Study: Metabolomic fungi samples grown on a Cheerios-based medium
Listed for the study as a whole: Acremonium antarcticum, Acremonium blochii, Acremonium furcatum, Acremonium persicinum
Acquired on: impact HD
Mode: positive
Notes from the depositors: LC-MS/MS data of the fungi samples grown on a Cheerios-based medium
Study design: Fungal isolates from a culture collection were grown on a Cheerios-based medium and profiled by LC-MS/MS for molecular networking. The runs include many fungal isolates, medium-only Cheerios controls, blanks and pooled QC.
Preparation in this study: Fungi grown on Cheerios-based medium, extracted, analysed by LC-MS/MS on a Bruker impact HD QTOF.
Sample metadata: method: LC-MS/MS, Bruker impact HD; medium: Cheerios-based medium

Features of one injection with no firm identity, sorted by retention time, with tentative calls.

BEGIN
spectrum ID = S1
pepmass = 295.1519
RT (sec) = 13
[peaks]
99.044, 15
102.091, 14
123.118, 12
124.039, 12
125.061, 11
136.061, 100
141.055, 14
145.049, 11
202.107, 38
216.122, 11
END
No confident formula. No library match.

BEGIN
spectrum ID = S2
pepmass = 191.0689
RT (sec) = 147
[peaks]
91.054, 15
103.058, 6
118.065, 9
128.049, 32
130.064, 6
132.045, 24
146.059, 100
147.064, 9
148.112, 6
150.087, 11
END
Small ions: 128.049 C9H6N+, 118.065 C8H8N+, 91.054 C7H7+. No confident formula. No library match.

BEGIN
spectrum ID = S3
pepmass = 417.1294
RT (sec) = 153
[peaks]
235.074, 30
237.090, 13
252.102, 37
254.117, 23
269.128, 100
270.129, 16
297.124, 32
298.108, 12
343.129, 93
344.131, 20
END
C20H21N2O8+; most likely C20H20N2O8 as [M+H]+. No structure assigned.
Candidates for C20H20N2O8 [M+H]+, with the chance of each: N,N'-diformyldityrosine, O=CNC(Cc1ccc(O)c(-c2cc(CC(NC=O)C(=O)O)ccc2O)c1)C(=O)O (0.50); something else (0.50)
Assigned peaks: m/z 343.129 C18H19N2O5+ (C2H2O3 lost); m/z 298.108 C17H16NO4+; m/z 297.124 C17H17N2O3+; m/z 269.128 C16H17N2O2+; m/z 254.117 C16H16NO2+; m/z 252.102 C16H14NO2+; m/z 237.090 C16H13O2+; m/z 235.074 C16H11O2+

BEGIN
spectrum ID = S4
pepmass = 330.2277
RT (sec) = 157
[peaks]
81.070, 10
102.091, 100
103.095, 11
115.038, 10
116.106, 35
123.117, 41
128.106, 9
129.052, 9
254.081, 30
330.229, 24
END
C17H32NO5+; most likely C17H31NO5 as [M+H]+. No structure assigned.
Candidates for C17H31NO5 [M+H]+, with the chance of each: CCOC(=O)CCC(=O)OC1CC(C)(C)N(CCO)C(C)(C)C1 (in silico) (0.19); something else (0.81)
Assigned peaks: m/z 330.229 C17H32NO5+ precursor; m/z 128.106 C7H14NO+; m/z 123.117 C9H15+; m/z 116.106 C6H14NO+; m/z 115.038 C5H7O3+; m/z 102.091 C5H12NO+; m/z 81.070 C6H9+

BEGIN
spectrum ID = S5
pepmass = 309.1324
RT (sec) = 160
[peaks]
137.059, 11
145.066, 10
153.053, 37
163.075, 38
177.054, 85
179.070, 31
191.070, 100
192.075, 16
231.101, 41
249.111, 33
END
C16H21O6+; most likely C16H20O6 as [M+H]+. No structure assigned.
Assigned peaks: m/z 249.111 C14H17O4+ (C2H4O2 lost); m/z 231.101 C14H15O3+ (C2H6O3 lost); m/z 191.070 C11H11O3+; m/z 179.070 C10H11O3+; m/z 177.054 C10H9O3+; m/z 163.075 C10H11O2+; m/z 153.053 C8H9O3+

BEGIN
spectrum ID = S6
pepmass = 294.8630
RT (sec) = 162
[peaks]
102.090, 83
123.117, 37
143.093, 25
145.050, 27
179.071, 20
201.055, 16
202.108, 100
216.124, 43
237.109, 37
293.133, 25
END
No confident formula. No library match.

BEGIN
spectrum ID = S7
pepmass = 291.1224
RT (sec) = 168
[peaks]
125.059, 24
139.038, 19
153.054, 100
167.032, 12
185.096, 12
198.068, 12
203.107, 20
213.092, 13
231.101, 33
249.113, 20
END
C16H19O5+; most likely C16H18O5 as [M+H]+. No structure assigned.
Assigned peaks: m/z 249.113 C14H17O4+ (C2H2O lost); m/z 231.101 C14H15O3+ (C2H4O2 lost); m/z 213.092 C14H13O2+ (C2H6O3 lost); m/z 203.107 C13H15O2+ (C3H4O3 lost); m/z 185.096 C13H13O+; m/z 167.032 C8H7O4+; m/z 153.054 C8H9O3+; m/z 139.038 C7H7O3+; m/z 125.059 C7H9O2+

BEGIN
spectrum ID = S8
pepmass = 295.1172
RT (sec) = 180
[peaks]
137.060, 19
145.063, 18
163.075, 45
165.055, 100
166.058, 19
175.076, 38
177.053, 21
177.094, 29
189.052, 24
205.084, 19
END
C15H19O6+; most likely C15H18O6 as [M+H]+. No structure assigned.
Assigned peaks: m/z 205.084 C12H13O3+ (C3H6O3 lost); m/z 189.052 C11H9O3+; m/z 177.053 C10H9O3+; m/z 175.076 C11H11O2+; m/z 165.055 C9H9O3+; m/z 163.075 C10H11O2+

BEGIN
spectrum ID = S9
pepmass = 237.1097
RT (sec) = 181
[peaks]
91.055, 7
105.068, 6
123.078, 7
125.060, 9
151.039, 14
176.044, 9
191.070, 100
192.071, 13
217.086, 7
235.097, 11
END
Small ions: 125.060 C7H9O2+. No confident formula. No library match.

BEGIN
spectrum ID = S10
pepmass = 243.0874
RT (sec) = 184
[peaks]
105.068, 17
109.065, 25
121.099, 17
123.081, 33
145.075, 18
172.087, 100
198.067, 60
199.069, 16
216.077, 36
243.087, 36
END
Likely lumichrome, Cc1cc2nc3[nH]c(=O)[nH]c(=O)c3nc2cc1C (C12H10N4O2, [M+H]+).

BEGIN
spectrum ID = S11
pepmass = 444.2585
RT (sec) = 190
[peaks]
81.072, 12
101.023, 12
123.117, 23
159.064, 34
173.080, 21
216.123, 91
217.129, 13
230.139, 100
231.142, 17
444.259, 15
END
Ion formula probably C22H38NO8+.
Candidates for C22H37NO8 [M+H]+, with the chance of each: CCOC(=O)CCC(=O)OCCN1C(C)(C)CC(OC(=O)CCC(=O)OC)CC1(C)C (in silico) (0.12); something else (0.88)
Assigned peaks: m/z 444.259 C22H38NO8+ precursor; m/z 230.139 C11H20NO4+; m/z 216.123 C10H18NO4+; m/z 173.080 C8H13O4+; m/z 159.064 C7H11O4+; m/z 123.117 C9H15+; m/z 101.023 C4H5O3+

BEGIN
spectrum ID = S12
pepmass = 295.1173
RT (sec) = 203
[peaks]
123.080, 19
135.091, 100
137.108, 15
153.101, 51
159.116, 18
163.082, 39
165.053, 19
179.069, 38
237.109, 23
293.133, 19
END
Small ions: 159.116 C12H15+, 137.108 C8H13N2+. No confident formula. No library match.

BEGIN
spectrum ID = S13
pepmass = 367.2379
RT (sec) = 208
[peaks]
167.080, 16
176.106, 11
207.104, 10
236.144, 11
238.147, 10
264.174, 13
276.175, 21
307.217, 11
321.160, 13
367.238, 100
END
Likely Fumigaclavine C, C=CC(C)(C)c1[nH]c2cccc3c2c1CC1C3C(OC(C)=O)C(C)CN1C (C23H30N2O2, [M+H]+).
Candidates for C23H30N2O2 [M+H]+, with the chance of each: Fumigaclavine C, C=CC(C)(C)c1[nH]c2cccc3c2c1CC1C3C(OC(C)=O)C(C)CN1C (0.84); something else (0.16)
Assigned peaks: m/z 367.238 C23H31N2O2+ precursor; m/z 307.217 C21H27N2+ (*C1C(C)CN(C)C2Cc3c(C(C)(C)C=C)[nH]c4cccc(c34)C12); m/z 276.175 C20H22N+ (C3H9NO2 lost); m/z 264.174 C19H22N+; m/z 236.144 C17H18N+; m/z 176.106 C11H14NO+; m/z 167.080 C8H11N2O2+

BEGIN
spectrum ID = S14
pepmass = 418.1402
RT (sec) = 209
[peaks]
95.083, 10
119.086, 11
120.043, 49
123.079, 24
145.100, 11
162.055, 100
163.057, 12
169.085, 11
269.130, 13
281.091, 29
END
Small ions: 119.086 C9H11+. Tentative formulas, best first: C23H20N3O5+ (score 0.28, explains 88%); C21H21N3NaO5+ (score 0.10, explains 92%). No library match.

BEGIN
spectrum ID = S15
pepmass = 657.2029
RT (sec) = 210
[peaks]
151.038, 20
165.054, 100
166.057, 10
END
Ion formula probably C29H37O17+.
Assigned peaks: m/z 165.054 C9H9O3+; m/z 151.038 C8H7O3+
